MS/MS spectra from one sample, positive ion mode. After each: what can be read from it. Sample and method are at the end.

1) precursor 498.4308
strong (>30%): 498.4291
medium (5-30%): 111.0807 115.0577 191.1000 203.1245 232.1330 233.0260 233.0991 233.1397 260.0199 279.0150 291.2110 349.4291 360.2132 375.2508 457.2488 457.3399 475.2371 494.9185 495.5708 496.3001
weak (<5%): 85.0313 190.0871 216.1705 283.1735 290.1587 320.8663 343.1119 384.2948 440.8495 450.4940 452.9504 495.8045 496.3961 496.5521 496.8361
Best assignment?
Ion formula probably C33H56NO2+. tR 10.0 min.

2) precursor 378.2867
strong (>30%): 227.1995 [C14H27O2+]
medium (5-30%): 89.0582 109.1014 [C8H13+] 171.0881 171.1389 228.2081 255.2321 [C16H31O2+] 361.2921 370.7809
weak (<5%): 123.1003 163.0730 253.2063 256.2284
What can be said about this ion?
C19H40NO6+; most likely C19H36O6 as [M+NH4]+. No structure assigned. (p = 0.89). tR 7.0 min.
Chance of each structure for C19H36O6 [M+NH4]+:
3-[2-(2-dodecanoyloxyethoxy)ethoxy]propanoic acid, CCCCCCCCCCCC(=O)OCCOCCOCCC(=O)O (0.33)
2-[2-(2-methoxy-2-oxoethoxy)ethoxy]ethyl dodecanoate, CCCCCCCCCCCC(=O)OCCOCCOCC(=O)OC (0.13)
something else (0.54)

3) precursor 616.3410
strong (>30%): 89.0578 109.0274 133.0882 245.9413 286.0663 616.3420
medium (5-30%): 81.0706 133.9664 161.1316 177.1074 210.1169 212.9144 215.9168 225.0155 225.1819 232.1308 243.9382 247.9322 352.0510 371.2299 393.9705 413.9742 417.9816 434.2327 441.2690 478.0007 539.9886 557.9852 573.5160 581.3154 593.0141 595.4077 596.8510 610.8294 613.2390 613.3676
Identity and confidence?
Small ions: 161.1316 C12H17+, 81.0706 C6H9+. tR 4.7 min.

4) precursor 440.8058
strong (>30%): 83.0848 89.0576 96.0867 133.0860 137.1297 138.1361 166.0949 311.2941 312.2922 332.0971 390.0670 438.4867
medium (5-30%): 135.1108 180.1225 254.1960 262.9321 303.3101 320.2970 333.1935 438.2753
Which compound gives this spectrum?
Small ions: 133.0860 C6H13O3+, 83.0848 C6H11+. tR 8.0 min.

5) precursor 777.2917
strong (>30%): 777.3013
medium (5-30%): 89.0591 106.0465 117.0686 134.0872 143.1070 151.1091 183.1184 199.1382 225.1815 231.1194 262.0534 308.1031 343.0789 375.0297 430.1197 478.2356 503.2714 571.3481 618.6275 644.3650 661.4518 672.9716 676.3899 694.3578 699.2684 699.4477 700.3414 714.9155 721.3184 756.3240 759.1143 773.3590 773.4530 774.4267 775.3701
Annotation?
Small ions: 143.1070 C8H15O2+, 89.0591 C4H9O2+. tR 4.5 min.

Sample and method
Organism or sample type: Homo sapiens
Mass spectrometer: maXis impact HD
Method: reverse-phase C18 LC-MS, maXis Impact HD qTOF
Extract: 90% ethanol-water
Material: stool (fecal swab)
Dataset: American Gut Phase 1 - Metabolomics
Keywords: human, stool, fecal, metabolome
Accession: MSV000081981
